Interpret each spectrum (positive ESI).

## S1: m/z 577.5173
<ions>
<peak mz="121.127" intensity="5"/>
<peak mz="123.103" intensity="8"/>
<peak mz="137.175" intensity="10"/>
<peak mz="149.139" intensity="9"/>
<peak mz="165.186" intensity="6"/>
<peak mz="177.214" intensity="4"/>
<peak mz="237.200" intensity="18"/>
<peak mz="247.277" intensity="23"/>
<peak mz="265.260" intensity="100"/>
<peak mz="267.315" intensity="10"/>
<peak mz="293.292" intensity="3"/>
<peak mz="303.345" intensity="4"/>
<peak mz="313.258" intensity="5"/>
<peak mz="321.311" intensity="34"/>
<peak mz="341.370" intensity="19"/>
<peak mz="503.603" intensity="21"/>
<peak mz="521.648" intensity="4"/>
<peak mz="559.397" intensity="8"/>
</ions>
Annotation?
The ion is C37H69O4+. This scan alone may not settle the call. Retention time: 17.2 min.

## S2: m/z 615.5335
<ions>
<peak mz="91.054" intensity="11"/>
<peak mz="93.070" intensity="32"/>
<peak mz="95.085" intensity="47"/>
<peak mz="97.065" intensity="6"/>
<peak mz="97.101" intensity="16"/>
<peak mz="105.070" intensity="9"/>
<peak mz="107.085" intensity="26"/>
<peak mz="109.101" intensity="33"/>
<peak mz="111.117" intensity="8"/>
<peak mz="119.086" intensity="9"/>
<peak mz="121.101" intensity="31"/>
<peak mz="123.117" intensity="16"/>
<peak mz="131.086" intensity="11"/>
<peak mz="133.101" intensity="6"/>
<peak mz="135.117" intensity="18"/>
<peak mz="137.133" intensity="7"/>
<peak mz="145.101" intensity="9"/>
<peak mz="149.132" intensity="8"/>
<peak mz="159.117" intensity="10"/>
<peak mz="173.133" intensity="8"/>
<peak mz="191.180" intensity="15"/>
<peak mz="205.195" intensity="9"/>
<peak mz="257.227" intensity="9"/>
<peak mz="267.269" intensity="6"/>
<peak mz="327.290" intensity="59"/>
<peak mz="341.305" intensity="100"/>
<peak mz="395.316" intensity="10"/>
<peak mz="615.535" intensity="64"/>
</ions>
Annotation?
Ion formula probably C40H71O4+. Class: Glycerolipids. (p = 0.87). Retention time: 17.6 min.
Assigned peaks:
  91.054: C7H7+
  93.070: C7H9+
  95.085: C7H11+
  97.065: C6H9O+
  97.101: C7H13+
  105.070: C8H9+
  107.085: C8H11+
  109.101: C8H13+
  111.117: C8H15+
  119.086: C9H11+
  121.101: C9H13+
  123.117: C9H15+
  131.086: C10H11+
  133.101: C10H13+
  135.117: C10H15+
  137.133: C10H17+
  145.101: C11H13+
  149.132: C11H17+
  159.117: C12H15+
  173.133: C13H17+
  191.180: C14H23+
  205.195: C15H25+
  257.227: C19H29+
  267.269: C18H35O+
  327.290: C20H39O3+
  341.305: C21H41O3+
  395.316: C24H43O4+
  615.535: C40H71O4+ (precursor)

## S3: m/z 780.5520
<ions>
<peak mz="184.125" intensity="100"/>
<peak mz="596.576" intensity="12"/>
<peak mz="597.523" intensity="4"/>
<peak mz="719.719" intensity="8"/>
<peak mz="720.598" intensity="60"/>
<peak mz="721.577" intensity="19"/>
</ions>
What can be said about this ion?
Tentatively the lipid PC 36:5 (C44H79NO8P, [M]+). (p = 0.55). Retention time: 17.8 min.
Assigned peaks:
  596.576: C41H74NO+

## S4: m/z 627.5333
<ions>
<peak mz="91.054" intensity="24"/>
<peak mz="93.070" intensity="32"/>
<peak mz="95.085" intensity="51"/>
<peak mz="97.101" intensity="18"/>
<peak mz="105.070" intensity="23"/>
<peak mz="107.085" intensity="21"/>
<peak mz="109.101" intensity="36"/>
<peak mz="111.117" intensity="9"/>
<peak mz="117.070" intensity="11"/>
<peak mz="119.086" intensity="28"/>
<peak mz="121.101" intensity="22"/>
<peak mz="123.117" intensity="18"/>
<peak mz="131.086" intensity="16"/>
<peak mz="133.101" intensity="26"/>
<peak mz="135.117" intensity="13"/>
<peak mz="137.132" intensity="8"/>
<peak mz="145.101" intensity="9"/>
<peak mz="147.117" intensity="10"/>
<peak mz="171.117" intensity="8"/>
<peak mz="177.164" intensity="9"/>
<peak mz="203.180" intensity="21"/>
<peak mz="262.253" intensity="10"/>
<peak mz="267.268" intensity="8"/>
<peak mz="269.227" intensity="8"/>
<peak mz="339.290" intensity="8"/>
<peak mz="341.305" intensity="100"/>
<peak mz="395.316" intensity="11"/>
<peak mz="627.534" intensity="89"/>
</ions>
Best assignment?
Ion formula probably C41H71O4+. Retention time: 18.0 min.
Assigned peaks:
  91.054: C7H7+
  93.070: C7H9+
  95.085: C7H11+
  97.101: C7H13+
  105.070: C8H9+
  107.085: C8H11+
  109.101: C8H13+
  111.117: C8H15+
  117.070: C9H9+
  119.086: C9H11+
  121.101: C9H13+
  123.117: C9H15+
  131.086: C10H11+
  133.101: C10H13+
  135.117: C10H15+
  137.132: C10H17+
  145.101: C11H13+
  147.117: C11H15+
  171.117: C13H15+
  177.164: C13H21+
  203.180: C15H23+
  267.268: C18H35O+
  269.227: C20H29+
  339.290: C21H39O3+
  341.305: C21H41O3+
  395.316: C24H43O4+
  627.534: C41H71O4+ (precursor)

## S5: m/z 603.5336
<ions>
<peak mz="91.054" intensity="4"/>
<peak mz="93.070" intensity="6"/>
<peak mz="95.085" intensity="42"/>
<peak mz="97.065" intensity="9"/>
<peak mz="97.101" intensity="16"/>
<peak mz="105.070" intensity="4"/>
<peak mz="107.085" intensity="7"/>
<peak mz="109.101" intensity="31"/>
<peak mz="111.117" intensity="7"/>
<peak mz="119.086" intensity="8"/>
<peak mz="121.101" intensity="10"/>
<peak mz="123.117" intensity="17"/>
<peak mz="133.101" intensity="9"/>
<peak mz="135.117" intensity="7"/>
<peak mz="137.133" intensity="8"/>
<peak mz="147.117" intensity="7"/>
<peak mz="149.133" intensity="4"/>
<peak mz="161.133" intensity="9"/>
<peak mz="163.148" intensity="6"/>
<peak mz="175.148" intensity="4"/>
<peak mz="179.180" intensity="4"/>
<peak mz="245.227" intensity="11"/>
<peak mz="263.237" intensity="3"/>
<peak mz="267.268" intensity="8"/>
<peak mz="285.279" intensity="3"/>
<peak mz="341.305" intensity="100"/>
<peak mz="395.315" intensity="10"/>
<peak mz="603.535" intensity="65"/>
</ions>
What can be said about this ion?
C39H71O4+; most likely C39H72O5 as [M+H-H2O]+. No structure assigned. Class: Glycerolipids. (p = 0.83). Retention time: 18.1 min.
Assigned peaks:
  91.054: C7H7+
  93.070: C7H9+
  95.085: C7H11+
  97.065: C6H9O+
  97.101: C7H13+
  107.085: C8H11+
  109.101: C8H13+
  111.117: C8H15+
  119.086: C9H11+
  121.101: C9H13+
  123.117: C9H15+
  133.101: C10H13+
  135.117: C10H15+
  137.133: C10H17+
  147.117: C11H15+
  149.133: C11H17+
  161.133: C12H17+
  163.148: C12H19+
  175.148: C13H19+
  245.227: C18H29+
  267.268: C18H35O+
  341.305: C21H41O3+
  395.315: C24H43O4+
  603.535: C39H71O4+ (precursor)

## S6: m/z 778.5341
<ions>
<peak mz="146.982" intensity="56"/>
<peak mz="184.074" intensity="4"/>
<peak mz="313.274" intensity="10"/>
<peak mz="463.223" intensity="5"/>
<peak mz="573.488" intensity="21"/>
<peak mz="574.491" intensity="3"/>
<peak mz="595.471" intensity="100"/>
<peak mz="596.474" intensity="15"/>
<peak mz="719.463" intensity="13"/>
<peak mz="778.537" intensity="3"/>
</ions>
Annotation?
Ion formula probably C42H78NNaO8P+. Class: Glycerophospholipids. (p = 0.51). Retention time: 18.4 min.
Assigned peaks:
  146.982: C2H5NaO4P+
  313.274: C19H37O3+
  463.223: C23H37NaO6P+
  573.488: C37H65O4+
  719.463: C39H69NaO8P+ loss of C3H9N
  778.537: C42H78NNaO8P+ (precursor)

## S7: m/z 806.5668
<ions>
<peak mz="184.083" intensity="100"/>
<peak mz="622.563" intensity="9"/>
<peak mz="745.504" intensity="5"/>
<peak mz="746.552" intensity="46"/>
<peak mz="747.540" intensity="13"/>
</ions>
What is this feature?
Ion formula probably C46H81NO8P+. This scan alone may not settle the call. Retention time: 18.6 min.

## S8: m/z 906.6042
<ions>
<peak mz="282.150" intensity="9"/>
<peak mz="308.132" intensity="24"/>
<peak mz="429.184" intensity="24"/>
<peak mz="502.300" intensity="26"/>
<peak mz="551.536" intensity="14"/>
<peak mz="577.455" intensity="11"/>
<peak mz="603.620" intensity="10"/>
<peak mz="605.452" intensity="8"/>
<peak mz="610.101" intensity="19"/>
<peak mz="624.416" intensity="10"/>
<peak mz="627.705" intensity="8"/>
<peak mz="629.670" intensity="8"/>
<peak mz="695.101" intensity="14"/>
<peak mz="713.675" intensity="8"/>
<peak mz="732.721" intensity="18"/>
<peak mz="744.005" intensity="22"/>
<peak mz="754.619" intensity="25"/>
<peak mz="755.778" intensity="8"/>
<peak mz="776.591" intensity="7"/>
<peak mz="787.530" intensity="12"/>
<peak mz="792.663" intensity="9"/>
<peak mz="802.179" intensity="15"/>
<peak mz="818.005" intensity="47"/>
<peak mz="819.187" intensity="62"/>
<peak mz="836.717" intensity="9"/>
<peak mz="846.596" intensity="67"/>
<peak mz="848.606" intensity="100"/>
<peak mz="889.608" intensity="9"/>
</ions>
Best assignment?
Ion formula probably C47H89NO13P+. Retention time: 18.7 min.

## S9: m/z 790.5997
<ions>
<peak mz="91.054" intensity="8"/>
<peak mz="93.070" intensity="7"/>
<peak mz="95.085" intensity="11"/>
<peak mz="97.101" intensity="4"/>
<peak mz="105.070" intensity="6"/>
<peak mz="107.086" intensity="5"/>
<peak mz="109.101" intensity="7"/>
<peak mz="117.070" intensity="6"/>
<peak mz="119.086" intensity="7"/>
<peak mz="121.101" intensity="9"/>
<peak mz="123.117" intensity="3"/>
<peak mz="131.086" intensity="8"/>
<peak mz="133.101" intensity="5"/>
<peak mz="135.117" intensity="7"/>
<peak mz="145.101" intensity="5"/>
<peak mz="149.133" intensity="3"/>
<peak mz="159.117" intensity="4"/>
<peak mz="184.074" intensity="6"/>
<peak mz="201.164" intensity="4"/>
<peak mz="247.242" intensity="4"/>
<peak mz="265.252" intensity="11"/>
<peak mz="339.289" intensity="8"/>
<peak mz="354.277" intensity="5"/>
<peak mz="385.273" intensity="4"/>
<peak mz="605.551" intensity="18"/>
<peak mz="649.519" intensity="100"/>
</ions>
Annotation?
Fragments with one fitting formula: 145.101 C11H13+, 135.117 C10H15+, 133.101 C10H13+, 131.086 C10H11+, 121.101 C9H13+, 119.086 C9H11+, 117.070 C9H9+, 109.101 C8H13+, 107.086 C8H11+, 105.070 C8H9+, 95.085 C7H11+, 93.070 C7H9+, 91.054 C7H7+. Retention time: 19.1 min.

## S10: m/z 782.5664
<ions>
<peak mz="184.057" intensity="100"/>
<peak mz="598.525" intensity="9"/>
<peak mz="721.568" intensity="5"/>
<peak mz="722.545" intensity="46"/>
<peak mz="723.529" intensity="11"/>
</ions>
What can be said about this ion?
Ion formula probably C44H81NO8P+. Retention time: 19.1 min.

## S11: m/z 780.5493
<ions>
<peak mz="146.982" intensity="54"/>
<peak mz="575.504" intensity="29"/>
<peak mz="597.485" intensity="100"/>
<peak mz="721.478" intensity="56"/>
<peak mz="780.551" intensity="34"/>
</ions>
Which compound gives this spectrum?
C42H80NNaO8P+; most likely C42H80NO8P as [M+Na]+. No structure assigned. Class: Glycerophospholipids. (p = 0.83). Retention time: 19.3 min.
Assigned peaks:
  146.982: C2H5NaO4P+
  575.504: C37H67O4+
  721.478: C39H71NaO8P+ loss of C3H9N
  780.551: C42H80NNaO8P+ (precursor)

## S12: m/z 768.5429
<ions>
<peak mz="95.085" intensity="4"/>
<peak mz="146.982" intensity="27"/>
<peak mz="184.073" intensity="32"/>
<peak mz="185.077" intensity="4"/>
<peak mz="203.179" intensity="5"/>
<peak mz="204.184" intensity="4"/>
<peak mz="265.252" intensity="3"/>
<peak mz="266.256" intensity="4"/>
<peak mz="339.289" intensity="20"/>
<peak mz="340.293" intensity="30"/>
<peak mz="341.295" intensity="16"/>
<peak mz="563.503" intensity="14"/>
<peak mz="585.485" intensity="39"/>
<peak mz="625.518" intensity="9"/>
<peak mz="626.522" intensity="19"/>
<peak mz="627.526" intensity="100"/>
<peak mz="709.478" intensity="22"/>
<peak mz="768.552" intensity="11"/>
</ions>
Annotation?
Ion formula probably C43H77NO8P+. Class: Glycerophospholipids. What was isolated is the M+2 isotope of that ion. (p = 0.85). Retention time: 19.5 min.

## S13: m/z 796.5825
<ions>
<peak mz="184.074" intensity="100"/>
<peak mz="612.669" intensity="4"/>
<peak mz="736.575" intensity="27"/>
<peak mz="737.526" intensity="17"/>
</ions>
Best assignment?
Ion formula probably C45H83NO8P+. Class: Glycerophospholipids. (p = 0.86). Retention time: 19.9 min.
Assigned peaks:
  184.074: C5H15NO4P+

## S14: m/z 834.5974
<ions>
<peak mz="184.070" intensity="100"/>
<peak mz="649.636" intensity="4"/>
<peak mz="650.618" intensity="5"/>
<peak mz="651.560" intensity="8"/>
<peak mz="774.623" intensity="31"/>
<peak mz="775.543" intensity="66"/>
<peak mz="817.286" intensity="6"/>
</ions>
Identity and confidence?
Ion formula probably C48H85NO8P+. Retention time: 20.2 min.

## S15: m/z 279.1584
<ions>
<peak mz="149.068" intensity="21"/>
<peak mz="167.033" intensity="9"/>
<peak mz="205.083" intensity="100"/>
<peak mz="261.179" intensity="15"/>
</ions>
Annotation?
Ion formula probably C16H23O4+. Much of the strong signal is not assigned to this ion. Retention time: 20.3 min.

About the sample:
Sample origin: Homo sapiens
MS platform: LTQ Orbitrap Velos
Study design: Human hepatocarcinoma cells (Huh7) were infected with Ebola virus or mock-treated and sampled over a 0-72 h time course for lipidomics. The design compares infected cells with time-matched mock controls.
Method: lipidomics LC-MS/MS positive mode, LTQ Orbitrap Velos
Time: 72 h
Treatment: mock infection (no virus)
Material: hepatocarcinoma cell line cells
Extract: chloroform/methanol lipid phase (MPLEx)
Study: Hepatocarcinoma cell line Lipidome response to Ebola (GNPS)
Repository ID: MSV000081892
